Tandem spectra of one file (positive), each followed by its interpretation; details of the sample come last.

{"spectrum": "S1", "prec_mz": 155.0196, "masses": [61.012, 62.991, 76.035, 78.014, 79.022, 131.950, 134.996, 149.962, 155.020], "heights": [62, 15, 64, 2, 3, 2, 2, 3, 100], "label": ["C2H5S+ (C2H6O2S lost)", "CH3OS+ (C3H8OS lost)", "", "", "C2H7OS+ (C2H4OS lost)", "", "", "", "C4H11O2S2+ (precursor)"]}
Result: Best ion formula, uncertain: C4H11O2S2+. Class: Sulfonyls. tR 0.2 min.
Ranked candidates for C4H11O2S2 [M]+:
dimethyl(methylsulfonylmethyl)sulfanium, C[S+](C)CS(C)(=O)=O 30%
other 70%

{"spectrum": "S2", "charge_state": "1+", "prec_mz": 318.1548, "masses": [57.034, 61.029, 69.034, 73.029, 79.055, 81.034, 85.029, 87.045, 91.040, 97.029, 99.045, 103.055, 109.029, 121.065, 127.039, 145.050, 163.060, 265.106], "heights": [3, 10, 14, 5, 4, 7, 100, 3, 8, 22, 6, 11, 7, 30, 32, 58, 10, 11], "label": ["", "C2H5O2+", "C4H5O+", "C3H5O2+", "C6H7+", "C5H5O+", "C4H5O2+", "", "C3H7O3+", "C5H5O2+", "C5H7O2+", "C8H7+", "C6H5O2+", "C8H9O+ (C6H15NO6 lost)", "C6H7O3+ (C8H17NO4 lost)", "C6H9O4+ (C8H15NO3 lost)", "C6H11O5+ (C8H13NO2 lost)", ""]}
Result: Tentatively Salidroside, OCC1OC(OCCc2ccc(O)cc2)C(O)C(O)C1O or a related isomer (C14H20O7, [M+NH4]+). Class: Organooxygen compounds. tR 1.0 min.
Ranked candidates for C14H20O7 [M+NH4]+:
Salidroside, OCC1OC(OCCc2ccc(O)cc2)C(O)C(O)C1O 67%
OCCc1ccc(OC2OC(CO)C(O)C(O)C2O)cc1 9%
other 24%

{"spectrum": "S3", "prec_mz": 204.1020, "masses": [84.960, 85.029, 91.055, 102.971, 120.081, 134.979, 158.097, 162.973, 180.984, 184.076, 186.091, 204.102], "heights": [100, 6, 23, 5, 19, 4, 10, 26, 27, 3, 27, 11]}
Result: Ion C12H14NO2+, likely [M+H]+ of C12H13NO2; structure open. Much of the strong signal is not assigned to this ion. tR 1.1 min.

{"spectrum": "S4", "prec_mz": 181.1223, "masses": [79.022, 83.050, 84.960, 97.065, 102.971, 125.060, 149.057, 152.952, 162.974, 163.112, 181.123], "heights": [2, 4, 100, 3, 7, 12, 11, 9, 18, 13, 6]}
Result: Best ion formula, uncertain: C11H17O2+. This spectrum alone may not be enough to confirm it. Much of the strong signal is not assigned to this ion. tR 1.4 min.

{"spectrum": "S5", "charge_state": "1+", "prec_mz": 273.1233, "masses": [84.045, 91.055, 120.081, 126.055, 154.050, 185.107, 186.091, 203.118, 231.113, 232.097, 245.128, 273.123], "heights": [37, 2, 29, 7, 2, 5, 100, 2, 4, 3, 4, 7], "label": ["C4H6NO+ (C11H11NO2 lost)", "", "C8H10N+ (C7H7NO3 lost)", "C6H8NO2+ (C9H9NO lost)", "", "C12H13N2+ (C3H4O3 lost)", "C12H12NO+ (C3H5NO2 lost)", "", "C13H15N2O2+ (C2H2O lost)", "", "C14H17N2O2+ (CO lost)", "C15H17N2O3+ (precursor)"]}
Result: Ion C15H17N2O3+, likely [M+H]+ of C15H16N2O3; structure open. A better scan would help confirm this. tR 1.4 min.
Ranked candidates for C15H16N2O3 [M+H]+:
COc1ccc(C(O)CNC(=O)c2cccnc2)cc1 43%
other 57%

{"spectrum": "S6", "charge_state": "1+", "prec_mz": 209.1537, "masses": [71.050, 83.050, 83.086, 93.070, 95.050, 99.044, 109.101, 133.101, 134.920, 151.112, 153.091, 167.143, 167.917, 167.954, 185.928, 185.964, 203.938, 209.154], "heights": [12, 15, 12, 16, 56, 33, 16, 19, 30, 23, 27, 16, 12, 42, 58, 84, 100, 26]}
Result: Best ion formula, uncertain: C13H21O2+. tR 1.5 min.

{"spectrum": "S7", "charge_state": "1+", "prec_mz": 251.1254, "masses": [59.050, 65.007, 67.055, 79.055, 81.071, 91.055, 93.070, 95.086, 105.070, 107.086, 109.065, 117.070, 119.086, 131.086, 139.002, 164.070, 233.154, 251.126], "heights": [13, 7, 29, 17, 33, 15, 13, 16, 17, 9, 12, 14, 14, 10, 7, 14, 13, 100], "label": ["C3H7O+ (C9H13NaO3 lost)", "", "C5H7+ (C7H13NaO4 lost)", "C6H7+ (C6H13NaO4 lost)", "C6H9+ (C6H11NaO4 lost)", "C7H7+ (C5H13NaO4 lost)", "C7H9+ (C5H11NaO4 lost)", "C7H11+ (C5H9NaO4 lost)", "C8H9+ (C4H11NaO4 lost)", "C8H11+ (C4H9NaO4 lost)", "C7H9O+ (C5H11NaO3 lost)", "C9H9+ (C3H11NaO4 lost)", "C9H11+ (C3H9NaO4 lost)", "C10H11+ (C2H9NaO4 lost)", "", "", "", "C12H20NaO4+ (precursor)"]}
Result: Ion C12H20NaO4+, likely [M+Na]+ of C12H20O4; structure open. Another ion of the same compound would help confirm this. tR 2.0 min.

{"spectrum": "S8", "charge_state": "1+", "prec_mz": 315.1703, "masses": [57.071, 84.045, 91.055, 120.081, 168.080, 168.102, 185.107, 186.091, 203.118, 231.112, 232.097, 287.175, 315.171], "heights": [23, 17, 3, 25, 3, 3, 7, 100, 5, 6, 16, 4, 18], "label": ["C4H9+", "C4H6NO+", "", "C8H10N+ (C10H13NO3 lost)", "", "", "C12H13N2+ (C6H10O3 lost)", "C12H12NO+ (C6H11NO2 lost)", "C12H15N2O+ (C6H8O2 lost)", "", "C13H14NO3+ (C5H9N lost)", "", "C18H23N2O3+ (precursor)"]}
Result: Ion C18H23N2O3+, likely [M+H]+ of C18H22N2O3; structure open. tR 2.3 min.

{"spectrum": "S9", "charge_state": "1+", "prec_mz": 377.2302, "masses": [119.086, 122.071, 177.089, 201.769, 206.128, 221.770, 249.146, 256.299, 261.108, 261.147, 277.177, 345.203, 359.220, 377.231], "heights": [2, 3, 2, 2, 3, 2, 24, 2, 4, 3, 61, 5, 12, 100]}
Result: Best ion formula, uncertain: C20H34NaO5+. tR 2.3 min.

{"spectrum": "S10", "charge_state": "1+", "prec_mz": 393.2247, "masses": [57.035, 69.071, 79.055, 80.058, 81.071, 91.055, 93.070, 95.050, 149.057, 177.089, 259.132, 261.149, 277.141, 293.172, 347.220, 359.218, 361.201, 393.226], "heights": [3, 4, 7, 4, 8, 4, 4, 5, 5, 26, 5, 4, 22, 14, 8, 5, 5, 100], "label": ["C3H5O+", "C5H9+", "C6H7+", "", "C6H9+", "C7H7+", "C7H9+", "C6H7O+", "C7H10NaO2+", "C9H14NaO2+", "C14H20NaO3+ (C6H14O3 lost)", "", "C14H22NaO4+ (C6H12O2 lost)", "", "C19H32NaO4+ (CH2O2 lost)", "", "", "C20H34NaO6+ (precursor)"]}
Result: Best ion formula, uncertain: C20H34NaO6+. tR 2.7 min.

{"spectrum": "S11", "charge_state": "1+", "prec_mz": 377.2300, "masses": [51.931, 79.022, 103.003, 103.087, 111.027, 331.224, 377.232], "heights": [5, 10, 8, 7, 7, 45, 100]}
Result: Best ion formula, uncertain: C20H34NaO5+. tR 3.1 min.

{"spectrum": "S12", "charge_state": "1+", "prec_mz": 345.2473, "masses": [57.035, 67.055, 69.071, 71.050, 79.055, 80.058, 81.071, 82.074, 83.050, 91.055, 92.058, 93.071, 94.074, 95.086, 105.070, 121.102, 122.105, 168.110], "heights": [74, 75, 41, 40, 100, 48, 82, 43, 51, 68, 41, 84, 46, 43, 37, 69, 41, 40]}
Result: Ion C18H34NO5+, likely [M+NH4]+ of C18H30O5; structure open. The selected precursor is its M+1 isotope peak. tR 3.2 min.

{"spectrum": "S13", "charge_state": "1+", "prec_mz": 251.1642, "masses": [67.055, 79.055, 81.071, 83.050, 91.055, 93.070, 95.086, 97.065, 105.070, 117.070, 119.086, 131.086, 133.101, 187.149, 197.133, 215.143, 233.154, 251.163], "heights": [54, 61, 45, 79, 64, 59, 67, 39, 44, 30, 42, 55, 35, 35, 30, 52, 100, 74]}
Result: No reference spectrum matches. No confident formula. Neutral losses: H2O to 233.154, 2 H2O to 215.143, 3 H2O to 197.133, CH2O2 + H2O to 187.149. Small ions: 133.101 C10H13+, 131.086 C10H11+, 119.086 C9H11+, 117.070 C9H9+, 105.070 C8H9+, 97.065 C6H9O+, 95.086 C7H11+, 93.070 C7H9+, 91.055 C7H7+. tR 3.2 min.

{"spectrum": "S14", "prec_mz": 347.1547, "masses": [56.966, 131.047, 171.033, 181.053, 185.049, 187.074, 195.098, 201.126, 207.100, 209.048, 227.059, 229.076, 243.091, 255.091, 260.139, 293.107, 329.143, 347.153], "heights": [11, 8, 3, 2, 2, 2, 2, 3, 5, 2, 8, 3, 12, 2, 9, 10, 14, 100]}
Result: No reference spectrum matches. No confident formula. tR 3.2 min.

{"spectrum": "S15", "prec_mz": 167.0705, "masses": [77.039, 79.055, 81.071, 84.960, 91.055, 93.071, 94.042, 102.971, 107.050, 108.057, 109.065, 124.052, 125.987, 135.044, 137.060, 139.076, 155.070, 167.071], "heights": [2, 11, 4, 97, 5, 3, 4, 6, 3, 4, 47, 2, 3, 3, 30, 7, 18, 100], "label": ["", "C6H7+ (C3H4O3 lost)", "C6H9+ (C3H2O3 lost)", "", "C7H7+ (C2H4O3 lost)", "", "", "", "", "", "C7H9O+ (C2H2O2 lost)", "", "", "", "C8H9O2+ (CH2O lost)", "C8H11O2+ (CO lost)", "", "C9H11O3+ (precursor)"]}
Result: Best ion formula, uncertain: C9H11O3+. This spectrum alone may not be enough to confirm it. tR 3.4 min.

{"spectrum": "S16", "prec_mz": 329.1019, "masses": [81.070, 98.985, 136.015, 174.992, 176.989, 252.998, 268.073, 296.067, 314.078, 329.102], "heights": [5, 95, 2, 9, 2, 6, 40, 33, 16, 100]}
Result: Ion C18H17O6+, likely [M+H]+ of C18H16O6; structure open. tR 3.7 min.

{"spectrum": "S17", "charge_state": "1+", "prec_mz": 360.2379, "masses": [55.055, 57.034, 67.055, 69.071, 75.045, 79.055, 81.034, 81.071, 85.029, 91.055, 93.070, 95.086, 105.070, 107.086, 119.086, 123.117, 189.113, 218.102], "heights": [17, 13, 42, 100, 17, 49, 12, 61, 29, 32, 38, 11, 15, 12, 11, 15, 10, 9], "label": ["C4H7+", "C3H5O+", "C5H7+", "C5H9+", "C3H7O2+", "C6H7+", "C5H5O+", "C6H9+", "C4H5O2+", "C7H7+", "C7H9+", "C7H11+", "C8H9+", "C8H11+", "C9H11+", "C9H15+", "C9H17O4+ (C9H17NO2 lost)", ""]}
Result: Ion C18H34NO6+, likely [M+NH4]+ of C18H30O6; structure open. A better scan would help confirm this. tR 4.0 min.

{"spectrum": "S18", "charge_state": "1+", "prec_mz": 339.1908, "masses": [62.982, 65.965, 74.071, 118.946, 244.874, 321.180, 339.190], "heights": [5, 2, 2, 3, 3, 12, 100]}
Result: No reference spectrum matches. No confident formula. Neutral losses: H2O to 321.180. Small ions: 74.071 C2H8N3+. tR 4.2 min.

{"spectrum": "S19", "charge_state": "1+", "prec_mz": 272.2008, "masses": [67.055, 69.071, 79.055, 81.034, 81.071, 83.050, 91.055, 93.070, 95.050, 105.070, 107.086, 109.065, 109.102, 122.096, 133.101, 148.076, 151.112, 272.201], "heights": [10, 15, 6, 27, 11, 7, 3, 3, 13, 100, 3, 3, 5, 11, 4, 6, 29, 57], "label": ["C5H7+", "C5H9+", "C6H7+ (C12H19NO lost)", "C5H5O+ (C13H21N lost)", "C6H9+ (C12H17NO lost)", "C5H7O+ (C13H19N lost)", "", "", "C6H7O+ (C12H19N lost)", "C8H9+ (C10H17NO lost)", "", "", "C8H13+ (C10H13NO lost)", "C8H12N+ (C10H14O lost)", "C10H13+ (C8H13NO lost)", "C9H10NO+ (C9H16 lost)", "C10H15O+ (C8H11N lost)", "C18H26NO+ (precursor)"]}
Result: Likely the lipid FA 10:2 amide of phenethylamine (C18H25NO, [M+H]+). tR 4.5 min.

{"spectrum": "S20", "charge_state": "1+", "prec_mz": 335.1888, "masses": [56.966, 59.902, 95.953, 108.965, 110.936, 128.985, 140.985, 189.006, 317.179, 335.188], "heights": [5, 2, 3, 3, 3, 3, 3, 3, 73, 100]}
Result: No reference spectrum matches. Formula candidates: C19H28ClN2O+ 0.28. Neutral losses: H2O to 317.179. tR 4.5 min.

{"spectrum": "S21", "charge_state": "1+", "prec_mz": 272.2585, "masses": [57.071, 62.061, 71.086, 85.102, 95.086, 200.111, 255.232, 272.259], "heights": [8, 100, 13, 3, 4, 3, 12, 25], "label": ["C4H9+", "C2H8NO+", "C5H11+", "", "", "", "C16H31O2+ (NH3 lost)", "C16H34NO2+ (precursor)"]}
Result: Likely Myristoyl Ethanolamide, CCCCCCCCCCCCCC(=O)NCCO or a close isomer (C16H33NO2, [M+H]+). Class: Organonitrogen compounds. tR 4.8 min.
Ranked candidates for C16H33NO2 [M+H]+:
Myristoyl Ethanolamide, CCCCCCCCCCCCCC(=O)NCCO 76%
other 24%

{"spectrum": "S22", "charge_state": "1+", "prec_mz": 155.1068, "masses": [51.941, 55.055, 57.034, 67.055, 71.050, 72.938, 81.071, 91.055, 93.071, 95.086, 98.984, 109.102, 111.081, 113.964, 119.086, 131.951, 137.097, 155.107], "heights": [6, 9, 10, 100, 18, 17, 24, 31, 18, 34, 5, 39, 34, 7, 7, 5, 7, 7], "label": ["", "C4H7+ (C5H8O2 lost)", "C3H5O+ (C6H10O lost)", "C5H7+ (C4H8O2 lost)", "C4H7O+ (C5H8O lost)", "", "C6H9+ (C3H6O2 lost)", "C7H7+ (C2H8O2 lost)", "C7H9+ (C2H6O2 lost)", "C7H11+ (C2H4O2 lost)", "", "C8H13+ (CH2O2 lost)", "C7H11O+ (C2H4O lost)", "", "C9H11+ (2 H2O lost)", "", "C9H13O+ (H2O lost)", "C9H15O2+ (precursor)"]}
Result: Ion C9H15O2+, likely [M+H]+ of C9H14O2; structure open. tR 5.0 min.

{"spectrum": "S23", "charge_state": "1+", "prec_mz": 625.4077, "masses": [64.923, 94.963, 104.078, 213.938, 293.114, 307.167, 351.158, 369.167, 406.885, 406.934, 407.005, 409.924, 418.389, 471.481, 625.408], "heights": [2, 2, 2, 2, 11, 10, 19, 53, 4, 4, 3, 2, 2, 2, 100], "label": ["", "", "", "", "", "C19H24NaO2+", "C20H24NaO4+", "C20H26NaO5+", "", "", "", "", "", "", "C36H58NaO7+ (precursor)"]}
Result: Best ion formula, uncertain: C36H58NaO7+. tR 6.7 min.

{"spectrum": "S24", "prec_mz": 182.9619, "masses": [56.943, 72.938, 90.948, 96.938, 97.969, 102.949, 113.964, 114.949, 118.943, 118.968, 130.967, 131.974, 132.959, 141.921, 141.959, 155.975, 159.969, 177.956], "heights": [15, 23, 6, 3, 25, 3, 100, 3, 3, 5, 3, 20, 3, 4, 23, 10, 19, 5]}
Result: Likely inorganic or metal-containing ion. tR 8.4 min.

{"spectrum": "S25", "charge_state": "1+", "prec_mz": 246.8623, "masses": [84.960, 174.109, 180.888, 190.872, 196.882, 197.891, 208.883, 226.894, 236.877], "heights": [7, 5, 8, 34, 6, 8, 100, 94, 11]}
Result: Likely inorganic or metal-containing ion. tR 8.6 min.

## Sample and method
Organism: Baliospermum solanifolium
Instrument: Q Exactive
Sample: method: Q Exactive, reverse phase C18, ESI positive; material: leaves; extract: ethyl acetate (100%)
Project: sdiv ecometabolomics toydataset
Keywords: ecometabolomics
